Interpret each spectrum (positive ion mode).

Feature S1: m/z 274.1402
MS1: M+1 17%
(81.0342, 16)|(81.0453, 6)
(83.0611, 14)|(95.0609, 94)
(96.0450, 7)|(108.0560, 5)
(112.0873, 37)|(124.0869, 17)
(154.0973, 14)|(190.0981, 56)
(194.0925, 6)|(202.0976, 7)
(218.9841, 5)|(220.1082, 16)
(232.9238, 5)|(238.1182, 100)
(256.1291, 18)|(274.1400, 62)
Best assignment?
Ion C11H20N3O5+, likely [M+H]+ of C11H19N3O5; structure open. Confidence 0.98. Observed at 0.6 min. Energy setting: 40.
Candidates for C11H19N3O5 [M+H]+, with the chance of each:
  O=CC(NCCc1c[nH]cn1)C(O)C(O)C(O)CO (in silico) (8%)
  O=C(CNCCc1cnc[nH]1)C(O)C(O)C(O)CO (in silico) (5%)
  other (87%)

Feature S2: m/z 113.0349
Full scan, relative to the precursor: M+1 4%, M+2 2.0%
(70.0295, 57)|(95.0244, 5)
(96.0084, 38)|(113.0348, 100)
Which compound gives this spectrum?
Likely Uracil, O=c1cc[nH]c(=O)[nH]1 (C4H4N2O2, [M+H]+). Confidence 0.80. Observed at 1.1 min. Energy setting: 40.
Candidates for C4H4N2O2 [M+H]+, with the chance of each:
  Uracil, O=c1cc[nH]c(=O)[nH]1 (80%)
  other (20%)

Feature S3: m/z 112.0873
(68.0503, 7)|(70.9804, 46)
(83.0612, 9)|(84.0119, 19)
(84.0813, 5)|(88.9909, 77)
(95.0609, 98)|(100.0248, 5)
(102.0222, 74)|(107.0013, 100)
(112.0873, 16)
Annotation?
The ion is C5H10N3+. Much of the strong signal is not assigned to this ion. The spectrum may be mixed. Observed at 0.6 min. Energy setting: 40.

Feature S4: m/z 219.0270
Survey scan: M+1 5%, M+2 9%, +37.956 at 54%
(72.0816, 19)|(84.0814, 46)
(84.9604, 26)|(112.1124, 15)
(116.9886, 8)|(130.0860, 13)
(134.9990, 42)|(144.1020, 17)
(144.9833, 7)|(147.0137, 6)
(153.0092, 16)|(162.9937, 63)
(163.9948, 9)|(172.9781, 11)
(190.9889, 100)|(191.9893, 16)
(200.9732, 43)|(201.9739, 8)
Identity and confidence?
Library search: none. No formula scored well. Observed at 0.7 min. Energy setting: 40.

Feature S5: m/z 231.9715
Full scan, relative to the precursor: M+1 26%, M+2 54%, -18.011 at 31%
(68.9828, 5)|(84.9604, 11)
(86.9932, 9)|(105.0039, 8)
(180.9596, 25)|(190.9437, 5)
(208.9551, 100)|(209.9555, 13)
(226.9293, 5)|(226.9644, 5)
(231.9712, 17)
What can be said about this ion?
Likely inorganic or metal-containing ion. Confidence 0.80. Observed at 0.7 min. Energy setting: 40.

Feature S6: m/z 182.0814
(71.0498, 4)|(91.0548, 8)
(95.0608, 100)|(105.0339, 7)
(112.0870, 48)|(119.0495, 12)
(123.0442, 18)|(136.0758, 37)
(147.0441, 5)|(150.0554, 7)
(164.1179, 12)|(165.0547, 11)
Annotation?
The ion is C9H12NO3+. The spectrum may be mixed. Observed at 1.6 min. Energy setting: 40.

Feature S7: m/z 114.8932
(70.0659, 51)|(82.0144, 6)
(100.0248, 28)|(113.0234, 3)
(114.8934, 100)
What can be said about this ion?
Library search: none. No formula scored well. Observed at 0.7 min. Energy setting: 40.

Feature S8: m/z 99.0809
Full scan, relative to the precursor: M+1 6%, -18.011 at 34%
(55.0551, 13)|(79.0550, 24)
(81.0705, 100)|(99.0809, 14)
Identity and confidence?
Ion C6H11O+, likely [M+H]+ of C6H10O; structure open. Confidence 0.79. Observed at 1.6 min. Energy setting: 40.
Candidates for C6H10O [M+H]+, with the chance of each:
  Cyclohexanone, O=C1CCCCC1 (18%)
  3-methylcyclopentanone, CC1CCC(=O)C1 (8%)
  4-hexen-3-one, CC=CC(=O)CC (7%)
  other (67%)

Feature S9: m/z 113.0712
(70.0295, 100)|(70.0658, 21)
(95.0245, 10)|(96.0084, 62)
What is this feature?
Ion formula probably C5H9N2O+. Confidence 0.71. The spectrum may be mixed. Observed at 1.4 min. Energy setting: 40.

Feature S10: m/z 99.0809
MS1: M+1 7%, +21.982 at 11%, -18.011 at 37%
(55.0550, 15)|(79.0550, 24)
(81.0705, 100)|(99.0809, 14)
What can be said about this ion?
Ion C6H11O+, likely [M+H]+ of C6H10O; structure open. Confidence 0.79. Observed at 1.3 min. Energy setting: 40.
Candidates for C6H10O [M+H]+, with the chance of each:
  Cyclohexanone, O=C1CCCCC1 (18%)
  3-methylcyclopentanone, CC1CCC(=O)C1 (8%)
  4-hexen-3-one, CC=CC(=O)CC (7%)
  other (67%)

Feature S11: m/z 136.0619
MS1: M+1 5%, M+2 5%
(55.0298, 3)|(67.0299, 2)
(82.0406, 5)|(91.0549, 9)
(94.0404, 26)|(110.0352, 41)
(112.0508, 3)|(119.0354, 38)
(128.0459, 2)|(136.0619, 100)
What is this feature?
The ion is C5H6N5+. Confidence 1.00. Observed at 1.4 min. Energy setting: 40.

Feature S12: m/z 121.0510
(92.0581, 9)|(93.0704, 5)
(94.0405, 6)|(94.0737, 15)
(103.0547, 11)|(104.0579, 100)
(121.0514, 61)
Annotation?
Ion formula probably C5H5N4+. This spectrum alone may not be enough to confirm it. The spectrum may be mixed. Observed at 1.9 min. Energy setting: 40.

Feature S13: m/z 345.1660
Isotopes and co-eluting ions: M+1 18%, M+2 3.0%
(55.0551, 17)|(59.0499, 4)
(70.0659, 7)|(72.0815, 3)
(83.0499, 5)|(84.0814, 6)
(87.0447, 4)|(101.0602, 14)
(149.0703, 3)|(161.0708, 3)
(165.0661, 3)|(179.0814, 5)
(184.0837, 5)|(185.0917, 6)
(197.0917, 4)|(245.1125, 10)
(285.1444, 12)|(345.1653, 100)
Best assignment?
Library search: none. No formula scored well. Fragments with one fitting formula: 101.0602 C5H9O2+, 84.0814 C5H10N+, 83.0499 C5H7O+, 70.0659 C4H8N+, 59.0499 C3H7O+. Observed at 0.8 min. Energy setting: 40.

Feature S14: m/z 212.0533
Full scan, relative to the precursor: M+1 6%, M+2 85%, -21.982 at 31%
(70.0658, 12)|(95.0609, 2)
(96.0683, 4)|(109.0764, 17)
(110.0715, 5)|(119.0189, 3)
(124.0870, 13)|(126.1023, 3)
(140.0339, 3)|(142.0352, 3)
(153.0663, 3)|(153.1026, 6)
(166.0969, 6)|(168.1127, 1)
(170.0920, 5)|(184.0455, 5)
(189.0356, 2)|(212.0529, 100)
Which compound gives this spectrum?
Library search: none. No formula scored well. Fragments with one fitting formula: 70.0658 C4H8N+. Observed at 0.9 min. Energy setting: 40.

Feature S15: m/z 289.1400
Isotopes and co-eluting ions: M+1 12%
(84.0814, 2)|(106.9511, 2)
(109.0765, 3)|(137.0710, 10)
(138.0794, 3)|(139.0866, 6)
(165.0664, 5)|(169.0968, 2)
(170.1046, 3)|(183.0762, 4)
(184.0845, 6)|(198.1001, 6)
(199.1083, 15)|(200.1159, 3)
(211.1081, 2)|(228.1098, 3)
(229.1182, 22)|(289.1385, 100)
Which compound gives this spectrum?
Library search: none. No formula scored well. Precursor loses C6H12O6 to 109.0765. Fragments with one fitting formula: 109.0765 C6H9N2+, 84.0814 C5H10N+. Observed at 0.7 min. Energy setting: 40.

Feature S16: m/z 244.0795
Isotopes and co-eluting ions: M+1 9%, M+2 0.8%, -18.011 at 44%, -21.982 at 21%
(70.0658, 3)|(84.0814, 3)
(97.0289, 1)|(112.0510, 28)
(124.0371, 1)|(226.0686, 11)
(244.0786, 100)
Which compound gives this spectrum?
Ion C8H15NNaO6+, likely [M+Na]+ of C8H15NO6; structure open. Observed at 0.9 min. Energy setting: 40.

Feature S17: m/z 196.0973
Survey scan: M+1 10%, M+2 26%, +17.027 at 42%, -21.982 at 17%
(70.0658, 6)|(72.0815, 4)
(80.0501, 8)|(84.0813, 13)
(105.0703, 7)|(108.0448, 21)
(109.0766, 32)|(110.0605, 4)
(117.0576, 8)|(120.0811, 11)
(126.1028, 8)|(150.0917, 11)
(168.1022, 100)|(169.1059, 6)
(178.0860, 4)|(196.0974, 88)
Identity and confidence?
Ion C10H14NO3+, likely [M+H]+ of C10H13NO3; structure open. Likely class: Pyridines and derivatives. Confidence 0.87. Observed at 1.8 min. Energy setting: 40.

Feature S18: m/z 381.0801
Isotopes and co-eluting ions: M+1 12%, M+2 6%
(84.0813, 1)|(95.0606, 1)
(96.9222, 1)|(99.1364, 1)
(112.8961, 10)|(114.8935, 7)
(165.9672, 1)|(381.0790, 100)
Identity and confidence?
Likely inorganic or metal-containing ion. Confidence 0.80. Observed at 0.8 min. Energy setting: 40.

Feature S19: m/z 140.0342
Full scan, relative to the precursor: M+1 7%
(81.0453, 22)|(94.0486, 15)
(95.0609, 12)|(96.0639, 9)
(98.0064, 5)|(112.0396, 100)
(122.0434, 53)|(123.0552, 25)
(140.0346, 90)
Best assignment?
Ion C6H6NO3+, likely [M+H]+ of C6H5NO3; structure open. Observed at 1.2 min. Energy setting: 40.

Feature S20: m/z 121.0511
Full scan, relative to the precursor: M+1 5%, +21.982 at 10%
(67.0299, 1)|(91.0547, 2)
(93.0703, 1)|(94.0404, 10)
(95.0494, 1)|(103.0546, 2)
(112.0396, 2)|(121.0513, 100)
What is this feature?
[M+H]+ of C5H4N4; best candidate, uncertain: Purine, c1ncc2nc[nH]c2n1. This spectrum alone may not be enough to confirm it. Confidence 0.59. Observed at 1.3 min. Energy setting: 40.
Candidates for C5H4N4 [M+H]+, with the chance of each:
  Purine, c1ncc2nc[nH]c2n1 (59%)
  other (41%)

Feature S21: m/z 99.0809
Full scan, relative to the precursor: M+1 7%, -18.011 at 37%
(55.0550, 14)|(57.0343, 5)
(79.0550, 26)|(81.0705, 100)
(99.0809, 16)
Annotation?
Ion C6H11O+, likely [M+H]+ of C6H10O; structure open. Confidence 0.79. Observed at 0.0 min. Energy setting: 40.
Candidates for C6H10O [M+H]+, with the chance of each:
  Cyclohexanone, O=C1CCCCC1 (18%)
  3-methylcyclopentanone, CC1CCC(=O)C1 (8%)
  4-hexen-3-one, CC=CC(=O)CC (7%)
  other (67%)

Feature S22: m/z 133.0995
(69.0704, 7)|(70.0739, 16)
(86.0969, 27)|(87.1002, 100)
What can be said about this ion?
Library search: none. No formula scored well. Fragments with one fitting formula: 86.0969 C5H12N+, 69.0704 C5H9+. The spectrum may be mixed. Observed at 1.3 min. Energy setting: 40.

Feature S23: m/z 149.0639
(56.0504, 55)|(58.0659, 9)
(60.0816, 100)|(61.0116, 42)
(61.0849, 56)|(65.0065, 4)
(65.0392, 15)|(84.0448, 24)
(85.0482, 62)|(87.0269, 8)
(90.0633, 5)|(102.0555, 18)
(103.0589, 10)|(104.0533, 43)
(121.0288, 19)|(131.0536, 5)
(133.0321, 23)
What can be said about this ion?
The ion is C5H10NO4+. What was isolated is the M+1 isotope of that ion. The spectrum may be mixed. Observed at 1.0 min. Energy setting: 40.

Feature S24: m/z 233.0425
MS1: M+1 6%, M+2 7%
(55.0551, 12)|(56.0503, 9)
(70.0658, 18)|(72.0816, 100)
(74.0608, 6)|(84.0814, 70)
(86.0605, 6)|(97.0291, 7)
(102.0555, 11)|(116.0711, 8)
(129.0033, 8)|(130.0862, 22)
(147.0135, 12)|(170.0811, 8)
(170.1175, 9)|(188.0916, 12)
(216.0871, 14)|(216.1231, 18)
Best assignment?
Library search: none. No formula scored well. Fragments with one fitting formula: 102.0555 C4H8NO2+, 84.0814 C5H10N+, 72.0816 C4H10N+, 70.0658 C4H8N+, 56.0503 C3H6N+. Observed at 0.8 min. Energy setting: 40.

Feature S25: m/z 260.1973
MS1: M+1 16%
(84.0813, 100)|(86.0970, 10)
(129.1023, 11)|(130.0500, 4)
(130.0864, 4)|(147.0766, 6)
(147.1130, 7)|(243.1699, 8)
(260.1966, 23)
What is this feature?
Tentatively H-Lys-Leu-OH, CC(C)CC(NC(=O)C(N)CCCCN)C(=O)O or a related isomer (C12H25N3O3, [M+H]+). Confidence 0.57. Observed at 1.3 min. Energy setting: 40.
Candidates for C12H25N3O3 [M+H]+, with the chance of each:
  H-Lys-Leu-OH, CC(C)CC(NC(=O)C(N)CCCCN)C(=O)O (57%)
  Lysyl-Isoleucine, CCC(C)C(NC(=O)C(N)CCCCN)C(=O)O (4%)
  other (39%)

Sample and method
Source: Mus musculus
Mass spectrometer: ABI Sciex 5600 TripleTOF
Run details: treatment: ovariectomy plus saline injection; material: Feces; sample source: feces; chromatography: Reversed phase; ACQUITY UPLC BEH C18 (100 x 2.1mm,1.7um)
Study: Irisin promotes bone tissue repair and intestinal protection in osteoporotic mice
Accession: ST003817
